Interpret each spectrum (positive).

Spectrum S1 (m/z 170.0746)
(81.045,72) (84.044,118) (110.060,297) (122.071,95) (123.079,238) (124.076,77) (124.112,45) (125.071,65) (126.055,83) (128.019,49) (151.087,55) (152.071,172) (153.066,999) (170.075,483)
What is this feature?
Best ion formula, uncertain: C7H12N3S+. The call may need more than this one scan. Much of the strong signal is not assigned to this ion. tR 0.4 min.

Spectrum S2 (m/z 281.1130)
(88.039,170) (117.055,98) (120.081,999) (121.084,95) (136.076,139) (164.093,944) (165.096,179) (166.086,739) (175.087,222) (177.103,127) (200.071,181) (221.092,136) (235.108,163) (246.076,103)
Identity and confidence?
Likely Asp-Phe, NC(CC(=O)O)C(=O)NC(Cc1ccccc1)C(=O)O or a close isomer (C13H16N2O5, [M+H]+). Estimated probability 0.75. tR 1.1 min.
Peaks:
  246.076 = C13H12NO4+
  235.108 = C12H15N2O3+
  221.092 = C11H13N2O3+
  200.071 = C12H10NO2+
  177.103 = C10H13N2O+
  175.087 = C10H11N2O+
  166.086 = C9H12NO2+
  136.076 = C8H10NO+
  120.081 = C8H10N+
  117.055 = C5H9O3+
  88.039 = C3H6NO2+
Ranked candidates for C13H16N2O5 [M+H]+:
  Asp-Phe, NC(CC(=O)O)C(=O)NC(Cc1ccccc1)C(=O)O, p=0.75
  none of these, p=0.25

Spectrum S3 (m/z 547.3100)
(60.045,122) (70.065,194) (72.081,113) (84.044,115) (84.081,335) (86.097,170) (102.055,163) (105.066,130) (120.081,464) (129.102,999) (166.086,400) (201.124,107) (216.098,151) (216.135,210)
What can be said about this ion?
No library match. No formula scored well. Fragments with one fitting formula: 129.102 C6H13N2O+, 120.081 C8H10N+, 105.066 C3H9N2O2+, 102.055 C4H8NO2+, 86.097 C5H12N+, 84.081 C5H10N+, 84.044 C4H6NO+, 72.081 C4H10N+, 70.065 C4H8N+, 60.045 C2H6NO+. Often a marker: 120.081 (phenylalanine immonium), 86.097 (leucine or isoleucine immonium), 84.081 (lysine or pipecolate immonium); isomers are possible. tR 0.5 min.

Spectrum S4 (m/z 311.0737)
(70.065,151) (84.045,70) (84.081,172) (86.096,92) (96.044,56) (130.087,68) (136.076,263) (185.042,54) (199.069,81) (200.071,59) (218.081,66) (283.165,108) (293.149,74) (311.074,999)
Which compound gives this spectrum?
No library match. No formula scored well. Fragments with one fitting formula: 136.076 C8H10NO+, 130.087 C6H12NO2+, 96.044 C5H6NO+, 86.096 C5H12N+, 84.081 C5H10N+, 84.045 C4H6NO+, 70.065 C4H8N+. Often a marker: 136.076 (tyrosine immonium), 86.096 (leucine or isoleucine immonium), 84.081 (lysine or pipecolate immonium); isomers are possible. tR 0.7 min.

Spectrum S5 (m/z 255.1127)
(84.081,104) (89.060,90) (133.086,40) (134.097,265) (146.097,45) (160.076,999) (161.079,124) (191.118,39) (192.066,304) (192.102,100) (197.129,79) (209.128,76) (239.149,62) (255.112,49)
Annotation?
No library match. No formula scored well. Fragments with one fitting formula: 134.097 C9H12N+, 89.060 C4H9O2+, 84.081 C5H10N+. tR 1.0 min.

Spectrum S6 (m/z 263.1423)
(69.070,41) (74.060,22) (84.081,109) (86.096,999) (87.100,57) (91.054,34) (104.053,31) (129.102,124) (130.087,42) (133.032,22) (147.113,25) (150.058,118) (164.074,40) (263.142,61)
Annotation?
Tentatively Leu-met, CSCCC(NC(=O)C(N)CC(C)C)C(=O)O or a related isomer (C11H22N2O3S, [M+H]+). Class: Carboxylic acids and derivatives. This scan alone may not settle the call. Estimated probability 0.67. tR 1.1 min.
Peaks:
  263.142 = C11H23N2O3S+ (precursor)
  164.074 = C6H14NO2S+
  150.058 = C5H12NO2S+
  130.087 = C6H12NO2+
  129.102 = C6H13N2O+
  86.096 = C5H12N+
  84.081 = C5H10N+
  69.070 = C5H9+
Ranked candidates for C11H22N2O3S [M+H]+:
  Leu-met, CSCCC(NC(=O)C(N)CC(C)C)C(=O)O, p=0.20
  H-Ile-Met-OH, CCC(C)C(N)C(=O)NC(CCSC)C(=O)O, p=0.06
  none of these, p=0.74

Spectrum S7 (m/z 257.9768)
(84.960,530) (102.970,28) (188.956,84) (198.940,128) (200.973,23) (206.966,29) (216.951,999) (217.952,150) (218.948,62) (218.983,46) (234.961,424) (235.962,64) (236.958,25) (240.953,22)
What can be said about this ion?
Reads as inorganic or metal-containing ion. Estimated probability 0.80. tR 0.2 min.

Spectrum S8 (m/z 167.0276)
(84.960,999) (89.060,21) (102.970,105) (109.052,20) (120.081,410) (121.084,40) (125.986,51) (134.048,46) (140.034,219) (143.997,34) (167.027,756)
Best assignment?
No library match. No formula scored well. tR 0.9 min.

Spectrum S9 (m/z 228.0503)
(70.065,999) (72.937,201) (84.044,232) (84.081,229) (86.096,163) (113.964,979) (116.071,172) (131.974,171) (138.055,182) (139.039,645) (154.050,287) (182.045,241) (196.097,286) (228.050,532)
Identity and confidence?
Likely formula C9H9NO6 ([M+H]+, ion C9H10NO6+). tR 0.6 min.

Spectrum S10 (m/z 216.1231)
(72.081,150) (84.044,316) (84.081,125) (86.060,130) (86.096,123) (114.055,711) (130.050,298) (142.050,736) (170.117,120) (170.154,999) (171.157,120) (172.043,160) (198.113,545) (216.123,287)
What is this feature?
Likely formula C10H17NO4 ([M+H]+, ion C10H18NO4+). Estimated probability 0.94. tR 1.0 min.
Peaks:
  216.123 = C10H18NO4+ (precursor)
  198.113 = C10H16NO3+
  170.117 = C9H16NO2+
  142.050 = C6H8NO3+
  130.050 = C5H8NO3+
  114.055 = C5H8NO2+
  86.096 = C5H12N+
  86.060 = C4H8NO+
  84.081 = C5H10N+
  84.044 = C4H6NO+
  72.081 = C4H10N+
Ranked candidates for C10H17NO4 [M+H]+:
  CC(C)(O)CCN1C(=O)CCC1C(=O)O, p=0.42
  none of these, p=0.58

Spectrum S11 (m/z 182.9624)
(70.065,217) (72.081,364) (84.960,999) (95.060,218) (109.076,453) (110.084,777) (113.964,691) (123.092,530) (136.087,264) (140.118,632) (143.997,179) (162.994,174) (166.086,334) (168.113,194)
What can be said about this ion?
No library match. No formula scored well. tR 0.2 min.

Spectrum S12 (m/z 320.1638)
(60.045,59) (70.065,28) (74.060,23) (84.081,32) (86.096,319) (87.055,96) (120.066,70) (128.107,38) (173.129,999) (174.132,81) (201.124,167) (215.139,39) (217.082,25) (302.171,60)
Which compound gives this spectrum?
Best ion formula, uncertain: C13H26N3O4S+. The call may need more than this one scan. Estimated probability 0.69. tR 0.5 min.
Peaks:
  201.124 = C9H17N2O3+
  173.129 = C8H17N2O2+
  120.066 = C4H10NO3+
  87.055 = C3H7N2O+
  86.096 = C5H12N+
  60.045 = C2H6NO+

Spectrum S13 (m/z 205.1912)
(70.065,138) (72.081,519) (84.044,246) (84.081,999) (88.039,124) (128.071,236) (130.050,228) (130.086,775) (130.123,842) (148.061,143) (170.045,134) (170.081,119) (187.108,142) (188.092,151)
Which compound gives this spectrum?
Best ion formula, uncertain: C10H25N2O2+. Estimated probability 0.70. tR 0.2 min.
Peaks:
  130.123 = C7H16NO+
  88.039 = C3H6NO2+
  84.081 = C5H10N+
  84.044 = C4H6NO+
  72.081 = C4H10N+
  70.065 = C4H8N+
Ranked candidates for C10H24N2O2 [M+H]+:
  3-[4-(3-hydroxypropylamino)butylamino]propan-1-ol, OCCCNCCCCNCCCO, p=0.09
  1-[4-(3-hydroxypropylamino)butylamino]propan-2-ol, CC(O)CNCCCCNCCCO, p=0.04
  none of these, p=0.87

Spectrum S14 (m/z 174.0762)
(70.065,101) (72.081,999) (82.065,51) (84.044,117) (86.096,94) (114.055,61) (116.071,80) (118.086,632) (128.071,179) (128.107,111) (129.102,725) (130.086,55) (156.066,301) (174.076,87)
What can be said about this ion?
Likely formula C7H11NO4 ([M+H]+, ion C7H12NO4+). Estimated probability 0.82. tR 0.3 min.
Peaks:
  174.076 = C7H12NO4+ (precursor)
  156.066 = C7H10NO3+
  130.086 = C6H12NO2+
  128.071 = C6H10NO2+
  118.086 = C5H12NO2+
  116.071 = C5H10NO2+
  114.055 = C5H8NO2+
  86.096 = C5H12N+
  84.044 = C4H6NO+
  82.065 = C5H8N+
  72.081 = C4H10N+
  70.065 = C4H8N+

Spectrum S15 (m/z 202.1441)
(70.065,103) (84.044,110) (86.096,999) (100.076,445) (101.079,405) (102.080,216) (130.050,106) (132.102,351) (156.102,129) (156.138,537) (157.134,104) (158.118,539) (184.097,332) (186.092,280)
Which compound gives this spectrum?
Likely formula C10H19NO3 ([M+H]+, ion C10H20NO3+). Estimated probability 0.89. tR 0.5 min.
Peaks:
  158.118 = C8H16NO2+
  156.138 = C9H18NO+
  156.102 = C8H14NO2+
  132.102 = C6H14NO2+
  130.050 = C5H8NO3+
  100.076 = C5H10NO+
  86.096 = C5H12N+
  84.044 = C4H6NO+
  70.065 = C4H8N+
Ranked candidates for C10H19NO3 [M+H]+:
  CC(=O)CC(C)NC(C(=O)O)C(C)C, p=0.07
  CC(=O)C(C)NC(CC(C)C)C(=O)O (in silico), p=0.04
  CCC(C)C(NC(C)C(C)=O)C(=O)O (in silico), p=0.03
  none of these, p=0.86

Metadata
Organism: Homo sapiens
Instrument: Q Exactive
Study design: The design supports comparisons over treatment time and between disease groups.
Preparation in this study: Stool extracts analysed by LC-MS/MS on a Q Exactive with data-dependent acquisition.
This injection: time: week 2; material: feces; clinical group: Crohn's disease
Dataset: Untargeted Metabolomics Samples UCSD
Keywords: untargeted metabolomics, LCMS
